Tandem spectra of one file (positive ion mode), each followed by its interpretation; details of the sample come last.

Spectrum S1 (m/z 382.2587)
232.118	100	C10H18NO5+
382.260	29	C21H36NO5+ precursor
85.028	25	C4H5O2+
144.102	16	C7H14NO2+
233.121	14
135.116	12	C10H15+
93.070	11	C7H9+
119.084	10	C9H11+
95.085	9	C7H11+
105.069	9	C8H9+
161.133	9	C12H17+
91.054	8	C7H7+
133.100	7	C10H13+
173.046	6
125.095	4	C8H13O+
145.103	4
177.091	3
162.115	3
Call: Ion C21H36NO5+, likely [M+H]+ of C21H35NO5; structure open. Elutes at 4.9 min.

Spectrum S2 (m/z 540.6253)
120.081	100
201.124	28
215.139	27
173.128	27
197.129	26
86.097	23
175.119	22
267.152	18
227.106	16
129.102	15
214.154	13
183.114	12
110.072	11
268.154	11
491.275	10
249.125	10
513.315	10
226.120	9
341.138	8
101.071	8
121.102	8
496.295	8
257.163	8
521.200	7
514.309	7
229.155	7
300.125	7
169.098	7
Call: Small ions: 173.128 C8H17N2O2+, 129.102 C6H13N2O+, 120.081 C8H10N+, 101.071 C4H9N2O+, 86.097 C5H12N+. Often a marker: 120.081 (phenylalanine immonium), 86.097 (leucine or isoleucine immonium); isomers are possible. Elutes at 3.5 min.

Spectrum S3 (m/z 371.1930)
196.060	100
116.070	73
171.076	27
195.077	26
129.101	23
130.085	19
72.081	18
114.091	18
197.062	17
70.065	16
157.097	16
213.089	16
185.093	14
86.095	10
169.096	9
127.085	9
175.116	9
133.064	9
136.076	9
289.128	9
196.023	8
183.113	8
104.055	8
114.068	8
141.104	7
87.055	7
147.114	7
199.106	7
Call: Small ions: 171.076 C7H11N2O3+, 157.097 C7H13N2O2+, 116.070 C5H10NO2+, 87.055 C3H7N2O+, 72.081 C4H10N+, 70.065 C4H8N+. Often a marker: 70.065 (proline immonium); isomers are possible. Elutes at 2.7 min.

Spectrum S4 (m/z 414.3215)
119.085	100	C9H11+
414.321	15	C23H44NO5+ precursor
85.029	14	C4H5O2+
135.081	11	C9H11O+
107.084	10	C8H11+
412.305	8
120.089	8
121.102	5	C9H13+
135.118	5
144.102	5	C7H14NO2+
191.180	5	C14H23+
133.064	3
Call: Tentative composition C23H44NO5+. Elutes at 5.9 min.

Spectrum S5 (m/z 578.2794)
578.280	100	C25H41N5NaO9+ precursor
534.254	15
481.230	11	C22H33N4O8+ (C3H8NNaO lost)
187.108	9	C8H15N2O3+
173.091	7	C7H13N2O3+
334.174	7	C15H25N3NaO4+
560.275	6
482.234	6
437.201	5	C18H30N4NaO7+
338.168	5	C14H25N3NaO5+
213.122	5	C8H15N5O2+•
70.065	5	C4H8N+
86.096	5	C5H12N+
116.069	5
110.071	5	C5H8N3+
143.117	4
384.180	4	C22H26NO5+
576.300	4
366.164	4	C15H25N3NaO6+
267.094	4
438.202	4	C24H28N3O5+
185.127	4
465.233	4
138.053	3	C5H9NNaO2+
340.152	3	C18H23NNaO4+
215.139	3	C10H19N2O3+
171.115	3
235.105	3	C10H16N2NaO3+
Call: Ion C25H41N5NaO9+, likely [M+Na]+ of C25H41N5O9; structure open. Another ion of the same compound would help confirm this. Elutes at 2.9 min.

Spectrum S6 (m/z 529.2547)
148.004	100
529.255	60	C23H42N2NaO8S+ precursor
345.167	42
470.179	29	C20H33NNaO8S+ (C3H9N lost)
368.150	21	C16H27NNaO5S+
400.177	21
260.161	14	C14H23NNaO2+
144.101	12	C7H14NO2+
346.173	10
471.182	9
239.101	6	C11H15N2O4+
344.185	6
386.166	5
149.006	4
401.181	4
472.179	4
145.107	3
369.148	3
Call: Tentative composition C23H42N2NaO8S+. Elutes at 4.1 min.

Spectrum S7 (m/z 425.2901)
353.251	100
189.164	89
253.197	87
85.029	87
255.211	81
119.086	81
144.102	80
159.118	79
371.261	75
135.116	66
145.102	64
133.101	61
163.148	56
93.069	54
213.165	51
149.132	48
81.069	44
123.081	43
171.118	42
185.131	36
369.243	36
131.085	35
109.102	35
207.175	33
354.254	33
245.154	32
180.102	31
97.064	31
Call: Tentative composition C24H41O6+. Elutes at 4.6 min.

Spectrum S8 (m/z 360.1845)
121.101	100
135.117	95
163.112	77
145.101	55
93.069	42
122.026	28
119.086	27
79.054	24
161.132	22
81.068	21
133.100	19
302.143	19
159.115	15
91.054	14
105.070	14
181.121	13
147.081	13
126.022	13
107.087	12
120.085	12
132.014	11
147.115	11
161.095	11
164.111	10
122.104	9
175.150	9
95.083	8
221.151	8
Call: Small ions: 161.132 C12H17+, 145.101 C11H13+, 135.117 C10H15+, 121.101 C9H13+, 105.070 C8H9+, 93.069 C7H9+, 91.054 C7H7+, 79.054 C6H7+. Elutes at 3.7 min.

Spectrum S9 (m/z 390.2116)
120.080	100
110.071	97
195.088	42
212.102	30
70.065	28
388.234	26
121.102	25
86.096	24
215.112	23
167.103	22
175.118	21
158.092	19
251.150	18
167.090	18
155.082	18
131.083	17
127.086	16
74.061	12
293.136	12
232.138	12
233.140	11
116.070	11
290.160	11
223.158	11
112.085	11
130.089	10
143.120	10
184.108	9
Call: Small ions: 158.092 C6H12N3O2+, 120.080 C8H10N+, 116.070 C5H10NO2+, 110.071 C5H8N3+, 86.096 C5H12N+, 70.065 C4H8N+. Often a marker: 120.080 (phenylalanine immonium), 110.071 (histidine immonium), 86.096 (leucine or isoleucine immonium); isomers are possible. Elutes at 3.4 min.

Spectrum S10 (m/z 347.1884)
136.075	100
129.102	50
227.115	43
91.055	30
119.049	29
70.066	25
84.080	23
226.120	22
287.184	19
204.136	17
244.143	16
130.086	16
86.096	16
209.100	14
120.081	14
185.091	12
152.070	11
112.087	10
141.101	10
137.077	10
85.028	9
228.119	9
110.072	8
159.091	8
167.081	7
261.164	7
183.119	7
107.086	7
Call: Small ions: 136.075 C8H10NO+, 129.102 C6H13N2O+, 120.081 C8H10N+, 112.087 C5H10N3+, 86.096 C5H12N+, 85.028 C4H5O2+, 84.080 C5H10N+, 70.066 C4H8N+. Often a marker: 136.075 (tyrosine immonium), 84.080 (lysine or pipecolate immonium), 70.066 (proline immonium); isomers are possible. Elutes at 2.7 min.

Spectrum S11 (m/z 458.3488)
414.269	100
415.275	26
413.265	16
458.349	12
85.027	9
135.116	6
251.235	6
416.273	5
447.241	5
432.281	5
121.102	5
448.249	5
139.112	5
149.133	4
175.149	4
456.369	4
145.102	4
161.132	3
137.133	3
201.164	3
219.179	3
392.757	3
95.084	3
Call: Tentative composition C25H48NO6+. Some main peaks are unassigned, so the spectrum may be mixed. Elutes at 5.7 min.

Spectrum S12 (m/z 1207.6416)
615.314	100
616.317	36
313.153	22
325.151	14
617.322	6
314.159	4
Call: Composition C66H88N8NaO12+; not identified further. Some main peaks are unassigned, so the spectrum may be mixed. Elutes at 5.5 min.

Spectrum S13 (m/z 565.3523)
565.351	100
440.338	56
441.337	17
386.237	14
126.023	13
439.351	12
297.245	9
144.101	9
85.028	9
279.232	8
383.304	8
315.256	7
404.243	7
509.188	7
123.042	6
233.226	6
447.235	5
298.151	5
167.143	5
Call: Ion C27H53N2O8S+, likely [M+H]+ of C27H52N2O8S; structure open. Elutes at 5.1 min.

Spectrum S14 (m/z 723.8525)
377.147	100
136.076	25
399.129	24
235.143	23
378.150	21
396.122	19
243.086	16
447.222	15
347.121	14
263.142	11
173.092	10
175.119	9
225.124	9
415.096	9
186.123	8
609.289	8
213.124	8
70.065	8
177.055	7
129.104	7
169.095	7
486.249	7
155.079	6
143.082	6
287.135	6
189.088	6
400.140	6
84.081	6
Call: Small ions: 173.092 C7H13N2O3+, 136.076 C8H10NO+, 70.065 C4H8N+. Often a marker: 136.076 (tyrosine immonium); isomers are possible. Elutes at 2.9 min.

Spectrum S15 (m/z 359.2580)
341.248	100	C23H33O2+ (H2O lost)
199.147	38	C15H19+
159.116	37	C12H15+
171.115	35
281.224	30
342.250	28
133.101	21	C10H13+
213.128	20	C15H17O+
213.163	19	C16H21+
131.085	18	C10H11+
254.203	18	C19H26+•
149.095	17	C10H13O+
135.081	17	C9H11O+
231.139	17
185.133	17	C14H17+
145.100	16	C11H13+
227.179	16	C17H23+
173.130	16
187.150	15
147.117	15	C11H15+
119.085	14	C9H11+
175.148	14	C13H19+
149.129	13
233.151	12
279.217	12
239.176	12
201.159	12
109.099	12
Call: [M+H-2H2O]+ of C23H38O5, probably Norcholic acid, CC(CC(=O)O)C1CCC2C3C(O)CC4CC(O)CCC4(C)C3CC(O)C12C. Likely class: Steroids and steroid derivatives. Elutes at 4.9 min.
Chance of each structure for C23H38O5 [M+H-2H2O]+: Norcholic acid, CC(CC(=O)O)C1CCC2C3C(O)CC4CC(O)CCC4(C)C3CC(O)C12C (0.75); Noravicholic acid, CC(CC(=O)O)C1C(O)CC2C3C(O)CC4CC(O)CCC4(C)C3CCC21C (0.05); something else (0.20)

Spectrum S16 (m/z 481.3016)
481.304	100	C24H41N4O6+ precursor
241.130	53	C12H19NO4+•
170.092	47	C7H12N3O2+
359.164	21
411.288	18
109.076	16	C6H9N2+
224.102	16	C10H14N3O3+
197.138	14
287.201	13	C19H27O2+
269.191	13	C19H25O+
223.148	11	C17H19+
429.297	11
153.065	11	C7H9N2O2+
91.054	10	C7H7+
180.112	9	C9H14N3O+
206.095	9
209.130	9
251.183	8
140.068	8
173.134	8
242.128	8	C14H16N3O+
145.102	8
157.105	7
121.097	6	C4H13N2O2+
437.314	6
366.189	6
269.161	6	C12H21N4O3+
365.254	6	C19H33N4O3+
Call: Ion C24H41N4O6+, likely [M+H]+ of C24H40N4O6; structure open. This scan alone may not settle the call. Elutes at 4.3 min.
Chance of each structure for C24H40N4O6 [M+H]+: Cn1cncc1CC(NC(=O)CCNC(=O)CCCCCCCCCCCCC(=O)O)C(=O)O (in silico) (0.20); something else (0.80)

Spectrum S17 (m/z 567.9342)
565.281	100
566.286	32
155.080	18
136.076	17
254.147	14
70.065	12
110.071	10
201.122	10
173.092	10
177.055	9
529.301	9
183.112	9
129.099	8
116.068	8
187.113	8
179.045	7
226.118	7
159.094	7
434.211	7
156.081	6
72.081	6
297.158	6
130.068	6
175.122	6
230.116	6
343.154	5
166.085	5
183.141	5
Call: Small ions: 173.092 C7H13N2O3+, 110.071 C5H8N3+, 72.081 C4H10N+, 70.065 C4H8N+. Elutes at 3.3 min.

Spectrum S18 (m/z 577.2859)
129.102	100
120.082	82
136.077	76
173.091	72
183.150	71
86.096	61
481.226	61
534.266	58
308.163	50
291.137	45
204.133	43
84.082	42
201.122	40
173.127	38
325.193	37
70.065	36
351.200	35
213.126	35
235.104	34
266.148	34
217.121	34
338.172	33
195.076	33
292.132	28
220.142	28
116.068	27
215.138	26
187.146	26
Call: Small ions: 173.091 C7H13N2O3+, 86.096 C5H12N+, 70.065 C4H8N+. Often a marker: 86.096 (leucine or isoleucine immonium), 70.065 (proline immonium); isomers are possible. Elutes at 3.0 min.

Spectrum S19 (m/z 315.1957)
187.111	100	C13H15O+
199.111	18	C14H15O+
213.127	17	C15H17O+
171.079	17
315.197	15	C20H27O3+ precursor
145.065	10	C10H9O+
188.117	9
173.097	7
157.066	7
209.131	6
227.141	6
147.082	5
131.088	5
167.086	4
107.086	4
241.198	4
201.122	3
129.074	3
158.069	3
Call: Tentative composition C20H27O3+. The call may need more than this one scan. Elutes at 6.3 min.

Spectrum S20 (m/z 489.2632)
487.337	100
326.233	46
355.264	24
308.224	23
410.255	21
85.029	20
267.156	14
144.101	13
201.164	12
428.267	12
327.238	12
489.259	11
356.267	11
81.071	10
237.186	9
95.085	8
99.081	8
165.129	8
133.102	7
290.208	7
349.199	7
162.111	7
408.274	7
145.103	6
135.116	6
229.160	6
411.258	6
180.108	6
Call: Small ions: 135.116 C10H15+, 99.081 C6H11O+, 95.085 C7H11+, 85.029 C4H5O2+. Elutes at 4.3 min.

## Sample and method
Source: Acinonyx jubatus
Instrument: maXis
Sample metadata: method: C18 positive ESI maXis; treatment: original diet (Special Beef); material: feces; health: healthy
Study: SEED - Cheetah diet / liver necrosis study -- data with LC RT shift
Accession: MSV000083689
